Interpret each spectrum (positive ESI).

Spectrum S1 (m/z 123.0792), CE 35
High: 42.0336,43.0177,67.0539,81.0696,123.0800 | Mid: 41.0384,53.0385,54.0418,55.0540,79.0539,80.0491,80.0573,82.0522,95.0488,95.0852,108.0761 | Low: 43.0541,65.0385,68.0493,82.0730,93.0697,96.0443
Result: Tentative composition C8H11O+. The spectrum may be mixed. Retention time: 2 s.
Peaks: 41.0384 C3H5+; 43.0177 C2H3O+; 43.0541 C3H7+; 53.0385 C4H5+; 55.0540 C4H7+; 65.0385 C5H5+; 67.0539 C5H7+; 79.0539 C6H7+; 81.0696 C6H9+; 93.0697 C7H9+; 95.0488 C6H7O+; 95.0852 C7H11+; 123.0800 C8H11O+ (precursor)

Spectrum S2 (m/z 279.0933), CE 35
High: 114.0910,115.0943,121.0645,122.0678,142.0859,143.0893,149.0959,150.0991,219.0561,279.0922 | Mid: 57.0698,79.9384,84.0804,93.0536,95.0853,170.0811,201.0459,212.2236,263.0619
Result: Low-mass fragments fit 142.0859 C7H12NO2+, 121.0645 C8H9O+, 114.0910 C6H12NO+, 95.0853 C7H11+, 84.0804 C5H10N+, 57.0698 C4H9+. Commonly read as 84.0804 (lysine or pipecolate immonium), though other structures fit. No confident formula. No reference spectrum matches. The spectrum may be mixed. Retention time: 25 s.

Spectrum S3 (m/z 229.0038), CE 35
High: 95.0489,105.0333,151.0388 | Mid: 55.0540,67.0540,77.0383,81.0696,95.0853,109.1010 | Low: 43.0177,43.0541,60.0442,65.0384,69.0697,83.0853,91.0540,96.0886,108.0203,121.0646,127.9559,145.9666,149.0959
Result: No confident formula. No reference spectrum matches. The spectrum may be mixed. Retention time: 48 s.

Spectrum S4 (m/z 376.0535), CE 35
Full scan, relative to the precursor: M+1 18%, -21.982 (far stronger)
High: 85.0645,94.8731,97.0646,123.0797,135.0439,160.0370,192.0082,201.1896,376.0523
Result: [M+Na]+ of C15H13F2N3O3S, probably 4'-O-Demethyl pantoprazole sulfide, COc1c(CSc2nc3ccc(OC(F)F)cc3[nH]2)[nH]ccc1=O. This ion alone may not settle the call. Retention time: 48 s.
Peaks: 85.0645 C5H9O+; 97.0646 C6H9O+; 123.0797 C8H11O+; 376.0523 C15H13F2N3NaO3S+ (precursor)

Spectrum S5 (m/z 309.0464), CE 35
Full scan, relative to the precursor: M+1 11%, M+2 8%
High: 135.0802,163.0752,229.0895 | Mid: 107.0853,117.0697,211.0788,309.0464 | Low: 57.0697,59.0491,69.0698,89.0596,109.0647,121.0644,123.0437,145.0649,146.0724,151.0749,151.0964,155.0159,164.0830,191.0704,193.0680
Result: Neutral losses: SO3 to 229.0895. Low-mass fragments fit 123.0437 C7H7O2+, 107.0853 C8H11+, 89.0596 C4H9O2+, 57.0697 C4H9+. No confident formula. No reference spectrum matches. Retention time: 51 s.

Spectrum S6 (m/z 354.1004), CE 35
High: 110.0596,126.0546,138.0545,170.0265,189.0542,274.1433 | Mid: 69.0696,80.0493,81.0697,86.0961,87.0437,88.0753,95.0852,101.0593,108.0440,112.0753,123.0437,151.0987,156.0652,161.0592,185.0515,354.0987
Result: Likely formula C16H19NO6S ([M+H]+, ion C16H20NO6S+). A better scan would help confirm this. The spectrum may be mixed. Retention time: 51 s.
Possible structures for C16H19NO6S [M+H]+ (probability): O=C(C=CC=Cc1ccc(O)c(OS(=O)(=O)O)c1)N1CCCCC1 (in silico) 0.08; O=C(C=CC=Cc1ccc(OS(=O)(=O)O)c(O)c1)N1CCCCC1 (in silico) 0.06; none of these 0.86
Peaks: 69.0696 C5H9+; 80.0493 C5H6N+; 81.0697 C6H9+; 86.0961 C5H12N+; 87.0437 C4H7O2+; 88.0753 C4H10NO+; 95.0852 C7H11+; 101.0593 C5H9O2+; 108.0440 C6H6NO+; 110.0596 C6H8NO+; 112.0753 C6H10NO+; 123.0437 C7H7O2+; 126.0546 C6H8NO2+; 138.0545 C7H8NO2+; 156.0652 C7H10NO3+; 161.0592 C10H9O2+; 170.0265 C7H8NO2S+; 189.0542 C11H9O3+; 274.1433 C16H20NO3+; 354.0987 C16H20NO6S+ (precursor)

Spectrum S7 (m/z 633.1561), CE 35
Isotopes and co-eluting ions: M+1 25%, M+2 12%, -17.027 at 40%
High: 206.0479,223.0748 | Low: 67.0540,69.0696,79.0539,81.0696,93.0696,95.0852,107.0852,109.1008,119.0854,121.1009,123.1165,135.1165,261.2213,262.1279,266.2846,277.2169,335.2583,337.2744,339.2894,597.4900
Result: Low-mass fragments fit 95.0852 C7H11+, 81.0696 C6H9+. No confident formula. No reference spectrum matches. Retention time: 52 s.

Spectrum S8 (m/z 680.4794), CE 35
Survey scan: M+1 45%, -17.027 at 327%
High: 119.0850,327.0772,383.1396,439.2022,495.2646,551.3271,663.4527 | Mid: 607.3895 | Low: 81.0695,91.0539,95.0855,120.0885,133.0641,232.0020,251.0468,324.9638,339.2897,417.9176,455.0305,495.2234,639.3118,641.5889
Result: [M+NH4]+ of C42H63O4P; probably Tris(2,4-di-tert-butylphenyl)phosphate, CC(C)(C)c1ccc(OP(=O)(Oc2ccc(C(C)(C)C)cc2C(C)(C)C)Oc2ccc(C(C)(C)C)cc2C(C)(C)C)c(C(C)(C)C)c1 or a near isomer. Likely class: Organic phosphoric acids and derivatives. Retention time: 54 s.
Possible structures for C42H63O4P [M+NH4]+ (probability): Tris(2,4-di-tert-butylphenyl)phosphate, CC(C)(C)c1ccc(OP(=O)(Oc2ccc(C(C)(C)C)cc2C(C)(C)C)Oc2ccc(C(C)(C)C)cc2C(C)(C)C)c(C(C)(C)C)c1 0.41; none of these 0.59
Peaks: 81.0695 C6H9+; 91.0539 C7H7+; 95.0855 C7H11+; 119.0850 C9H11+; 133.0641 C9H9O+; 327.0772 C18H16O4P+; 383.1396 C22H24O4P+; 439.2022 C26H32O4P+; 495.2646 C30H40O4P+; 551.3271 C34H48O4P+; 607.3895 C38H56O4P+; 663.4527 C42H64O4P+

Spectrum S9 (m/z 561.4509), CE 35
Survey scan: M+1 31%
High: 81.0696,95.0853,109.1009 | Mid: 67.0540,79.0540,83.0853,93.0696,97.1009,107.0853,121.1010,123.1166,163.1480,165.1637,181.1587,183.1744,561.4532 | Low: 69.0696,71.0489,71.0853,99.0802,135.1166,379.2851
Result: Tentative composition C33H62NaO5+. Retention time: 54 s.
Peaks: 67.0540 C5H7+; 69.0696 C5H9+; 71.0853 C5H11+; 79.0540 C6H7+; 81.0696 C6H9+; 83.0853 C6H11+; 93.0696 C7H9+; 95.0853 C7H11+; 97.1009 C7H13+; 99.0802 C6H11O+; 107.0853 C8H11+; 109.1009 C8H13+; 121.1010 C9H13+; 123.1166 C9H15+; 163.1480 C12H19+; 165.1637 C12H21+; 181.1587 C12H21O+; 183.1744 C12H23O+; 561.4532 C33H62NaO5+ (precursor)

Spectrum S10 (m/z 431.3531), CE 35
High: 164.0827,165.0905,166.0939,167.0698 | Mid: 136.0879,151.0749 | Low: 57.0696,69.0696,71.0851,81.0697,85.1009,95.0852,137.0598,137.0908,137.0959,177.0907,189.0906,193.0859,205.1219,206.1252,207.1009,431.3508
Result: Low-mass fragments fit 167.0698 C9H11O3+, 165.0905 C10H13O2+, 151.0749 C9H11O2+, 137.0959 C9H13O+, 71.0851 C5H11+, 57.0696 C4H9+. No confident formula. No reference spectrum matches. The spectrum may be mixed. Retention time: 55 s.

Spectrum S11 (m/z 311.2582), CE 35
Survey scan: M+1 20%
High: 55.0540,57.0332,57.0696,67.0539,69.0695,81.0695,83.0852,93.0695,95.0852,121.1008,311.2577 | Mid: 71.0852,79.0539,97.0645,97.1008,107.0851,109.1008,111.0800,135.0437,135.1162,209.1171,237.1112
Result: A weak lead: MG 16:1, C19H36O4, [M+H-H2O]+. Retention time: 55 s.
Peaks: 55.0540 C4H7+; 57.0332 C3H5O+; 57.0696 C4H9+; 67.0539 C5H7+; 69.0695 C5H9+; 71.0852 C5H11+; 79.0539 C6H7+; 81.0695 C6H9+; 83.0852 C6H11+; 93.0695 C7H9+; 95.0852 C7H11+; 97.0645 C6H9O+; 97.1008 C7H13+; 107.0851 C8H11+; 109.1008 C8H13+; 111.0800 C7H11O+; 121.1008 C9H13+; 135.1162 C10H15+; 311.2577 C19H35O3+ (precursor)

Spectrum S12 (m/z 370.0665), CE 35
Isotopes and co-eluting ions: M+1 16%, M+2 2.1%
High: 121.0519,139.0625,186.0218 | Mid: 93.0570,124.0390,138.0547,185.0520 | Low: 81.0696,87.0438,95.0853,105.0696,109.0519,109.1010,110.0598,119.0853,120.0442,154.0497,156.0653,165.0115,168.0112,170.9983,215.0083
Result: Tentatively COc1c(CS(=O)c2nc3ccc(OC(F)F)cc3[nH]2)[nH]ccc1=O (C15H13F2N3O4S, [M+H]+). Retention time: 55 s.
Possible structures for C15H13F2N3O4S [M+H]+ (probability): COc1c(CS(=O)c2nc3ccc(OC(F)F)cc3[nH]2)[nH]ccc1=O 0.54; COc1ccnc(CS(=O)c2nc3ccc(OC(F)F)cc3[nH]2)c1O (in silico) 0.03; none of these 0.43
Peaks: 93.0570 C6H7N+•; 124.0390 C6H6NO2+; 185.0520 C8H7F2N2O+

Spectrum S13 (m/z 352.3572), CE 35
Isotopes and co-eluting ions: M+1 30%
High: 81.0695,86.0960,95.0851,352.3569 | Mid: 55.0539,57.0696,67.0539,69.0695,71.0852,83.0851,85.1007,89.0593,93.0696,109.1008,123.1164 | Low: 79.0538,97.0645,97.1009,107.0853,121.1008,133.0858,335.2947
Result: Tentative composition C23H46NO+. Retention time: 55 s.
Peaks: 55.0539 C4H7+; 57.0696 C4H9+; 67.0539 C5H7+; 69.0695 C5H9+; 71.0852 C5H11+; 79.0538 C6H7+; 81.0695 C6H9+; 83.0851 C6H11+; 85.1007 C6H13+; 86.0960 C5H12N+; 93.0696 C7H9+; 95.0851 C7H11+; 97.0645 C6H9O+; 97.1009 C7H13+; 107.0853 C8H11+; 109.1008 C8H13+; 121.1008 C9H13+; 123.1164 C9H15+; 352.3569 C23H46NO+ (precursor)

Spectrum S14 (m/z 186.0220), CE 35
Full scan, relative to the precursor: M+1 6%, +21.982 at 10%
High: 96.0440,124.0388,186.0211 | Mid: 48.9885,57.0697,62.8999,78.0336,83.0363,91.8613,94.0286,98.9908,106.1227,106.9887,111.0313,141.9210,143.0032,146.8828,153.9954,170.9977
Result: Likely formula C7H7NO3S ([M+H]+, ion C7H8NO3S+). A better scan would help confirm this. Retention time: 55 s.
Peaks: 78.0336 C5H4N+; 94.0286 C5H4NO+; 96.0440 C5H6NO+; 111.0313 C5H5NO2+•; 124.0388 C6H6NO2+; 143.0032 C5H5NO2S+•; 153.9954 C6H4NO2S+; 170.9977 C6H5NO3S+•; 186.0211 C7H8NO3S+ (precursor)

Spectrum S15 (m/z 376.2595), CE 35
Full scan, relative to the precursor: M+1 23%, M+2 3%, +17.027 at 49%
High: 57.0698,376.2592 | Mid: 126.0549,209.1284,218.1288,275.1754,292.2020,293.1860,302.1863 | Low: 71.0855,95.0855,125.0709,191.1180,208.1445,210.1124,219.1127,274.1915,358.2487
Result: [M+H]+ of C21H33N3O3; a weak lead is CC(C)(C)C(=O)Nc1cc(NC(=O)C(C)(C)C)cc(NC(=O)C(C)(C)C)c1 or something close to it. Likely class: Benzene and substituted derivatives. Retention time: 57 s.
Possible structures for C21H33N3O3 [M+H]+ (probability): CC(C)(C)C(=O)Nc1cc(NC(=O)C(C)(C)C)cc(NC(=O)C(C)(C)C)c1 0.44; none of these 0.56
Peaks: 57.0698 C4H9+; 125.0709 C6H9N2O+; 126.0549 C6H8NO2+; 208.1445 C11H18N3O+; 209.1284 C11H17N2O2+; 218.1288 C12H16N3O+; 219.1127 C12H15N2O2+; 275.1754 C16H23N2O2+; 292.2020 C18H28O3+•; 302.1863 C19H26O3+•; 376.2592 C21H34N3O3+ (precursor)

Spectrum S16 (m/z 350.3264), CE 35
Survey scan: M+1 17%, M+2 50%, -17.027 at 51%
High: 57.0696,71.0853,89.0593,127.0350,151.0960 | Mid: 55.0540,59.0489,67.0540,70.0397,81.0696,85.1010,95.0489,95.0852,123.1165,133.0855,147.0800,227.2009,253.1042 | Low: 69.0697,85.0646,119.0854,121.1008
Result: [M+NH4]+ of C19H40O4; a weak lead is 2-[2-(2-tridecoxyethoxy)ethoxy]ethanol, CCCCCCCCCCCCCOCCOCCOCCO or something close to it. Retention time: 58 s.
Possible structures for C19H40O4 [M+NH4]+ (probability): 2-[2-(2-tridecoxyethoxy)ethoxy]ethanol, CCCCCCCCCCCCCOCCOCCOCCO 0.25; 2-[2-[2-(11-methyldodecoxy)ethoxy]ethoxy]ethanol, CC(C)CCCCCCCCCCOCCOCCOCCO 0.04; none of these 0.71
Peaks: 55.0540 C4H7+; 57.0696 C4H9+; 59.0489 C3H7O+; 67.0540 C5H7+; 69.0697 C5H9+; 71.0853 C5H11+; 81.0696 C6H9+; 85.0646 C5H9O+; 85.1010 C6H13+; 95.0489 C6H7O+; 95.0852 C7H11+; 119.0854 C9H11+; 121.1008 C9H13+; 123.1165 C9H15+; 151.0960 C6H15O4+

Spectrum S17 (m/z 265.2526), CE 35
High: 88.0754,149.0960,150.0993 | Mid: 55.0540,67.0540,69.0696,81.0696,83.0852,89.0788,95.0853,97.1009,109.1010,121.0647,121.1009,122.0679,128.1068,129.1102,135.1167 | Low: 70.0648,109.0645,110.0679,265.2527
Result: Composition C18H33O+; not identified further. Some main peaks are unassigned, so the spectrum may be mixed. The spectrum may be mixed. Retention time: 59 s.

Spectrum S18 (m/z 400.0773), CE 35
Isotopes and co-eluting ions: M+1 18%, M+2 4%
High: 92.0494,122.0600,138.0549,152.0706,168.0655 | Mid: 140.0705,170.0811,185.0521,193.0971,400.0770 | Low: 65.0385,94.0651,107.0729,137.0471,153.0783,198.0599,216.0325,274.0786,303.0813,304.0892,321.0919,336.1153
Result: [M+H]+ of C16H15F2N3O5S; a weak lead is COc1ccnc(CS(=O)(=O)c2nc3ccc(OC(F)F)cc3[nH]2)c1OC or something close to it. Likely class: Benzimidazoles. Retention time: 61 s.
Possible structures for C16H15F2N3O5S [M+H]+ (probability): COc1ccnc(CS(=O)(=O)c2nc3ccc(OC(F)F)cc3[nH]2)c1OC 0.49; none of these 0.51
Peaks: 185.0521 C8H7F2N2O+; 336.1153 C16H16F2N3O3+; 400.0770 C16H16F2N3O5S+ (precursor)

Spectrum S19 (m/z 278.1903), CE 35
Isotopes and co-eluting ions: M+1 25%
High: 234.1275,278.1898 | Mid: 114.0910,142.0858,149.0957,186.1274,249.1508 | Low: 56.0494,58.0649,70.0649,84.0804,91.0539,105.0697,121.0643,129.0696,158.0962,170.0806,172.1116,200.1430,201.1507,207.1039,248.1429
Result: Tentative composition C20H24N+. This spectrum alone may not be enough to confirm it. Retention time: 68 s.
Peaks: 58.0649 C3H8N+; 84.0804 C5H10N+; 91.0539 C7H7+; 105.0697 C8H9+; 172.1116 C12H14N+; 186.1274 C13H16N+; 200.1430 C14H18N+; 201.1507 C14H19N+•; 234.1275 C17H16N+; 248.1429 C18H18N+; 249.1508 C18H19N+•; 278.1898 C20H24N+ (precursor)

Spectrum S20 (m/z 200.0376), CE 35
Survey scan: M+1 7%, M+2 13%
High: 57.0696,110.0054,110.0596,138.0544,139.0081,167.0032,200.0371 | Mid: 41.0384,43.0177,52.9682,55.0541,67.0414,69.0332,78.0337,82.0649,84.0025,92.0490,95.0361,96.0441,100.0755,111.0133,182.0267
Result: Tentative composition C8H10NO3S+. This spectrum alone may not be enough to confirm it. Retention time: 75 s.
Peaks: 41.0384 C3H5+; 43.0177 C2H3O+; 55.0541 C4H7+; 69.0332 C4H5O+; 78.0337 C5H4N+; 82.0649 C5H8N+; 92.0490 C6H6N+; 95.0361 C5H5NO+•; 96.0441 C5H6NO+; 100.0755 C5H10NO+; 110.0054 C5H4NS+; 110.0596 C6H8NO+; 111.0133 C5H5NS+•; 138.0544 C7H8NO2+; 139.0081 C6H5NOS+•; 167.0032 C7H5NO2S+•; 182.0267 C8H8NO2S+; 200.0371 C8H10NO3S+ (precursor)

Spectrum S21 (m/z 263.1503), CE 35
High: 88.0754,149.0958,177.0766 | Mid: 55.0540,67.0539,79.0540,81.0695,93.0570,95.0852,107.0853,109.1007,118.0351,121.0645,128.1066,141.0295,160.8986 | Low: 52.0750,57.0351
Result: Likely formula C13H18N4O2 ([M+H]+, ion C13H19N4O2+). A better scan would help confirm this. Retention time: 77 s.
Peaks: 55.0540 C4H7+; 67.0539 C5H7+; 79.0540 C6H7+; 81.0695 C6H9+; 88.0754 C4H10NO+; 93.0570 C6H7N+•; 95.0852 C7H11+; 107.0853 C8H11+; 109.1007 C8H13+; 121.0645 C8H9O+; 128.1066 C7H14NO+; 149.0958 C10H13O+; 177.0766 C8H9N4O+

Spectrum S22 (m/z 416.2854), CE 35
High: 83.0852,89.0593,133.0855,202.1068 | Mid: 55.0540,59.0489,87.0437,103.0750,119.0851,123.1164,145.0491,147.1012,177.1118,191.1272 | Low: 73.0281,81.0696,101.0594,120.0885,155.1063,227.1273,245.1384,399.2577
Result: Composition C18H42NO9+; not identified further. A better scan would help confirm this. Retention time: 88 s.
Peaks: 55.0540 C4H7+; 59.0489 C3H7O+; 73.0281 C3H5O2+; 81.0696 C6H9+; 83.0852 C6H11+; 87.0437 C4H7O2+; 89.0593 C4H9O2+; 101.0594 C5H9O2+; 103.0750 C5H11O2+; 119.0851 C9H11+; 123.1164 C9H15+; 133.0855 C6H13O3+; 145.0491 C6H9O4+; 147.1012 C7H15O3+; 155.1063 C9H15O2+; 177.1118 C8H17O4+; 191.1272 C9H19O4+; 202.1068 C9H16NO4+; 227.1273 C12H19O4+

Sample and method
Species: Homo sapiens
MS platform: Thermo Orbitrap Fusion Lumos Tribrid
Study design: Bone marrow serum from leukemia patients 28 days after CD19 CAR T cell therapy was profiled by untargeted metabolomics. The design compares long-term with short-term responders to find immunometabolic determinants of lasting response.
Sample: material: bone marrow serum; time: day 28 after CAR T infusion; clinical group: leukemia, long-term responder to CD19 CAR T therapy; treatment: CD19 CAR T cell therapy; method: HILIC positive
Title: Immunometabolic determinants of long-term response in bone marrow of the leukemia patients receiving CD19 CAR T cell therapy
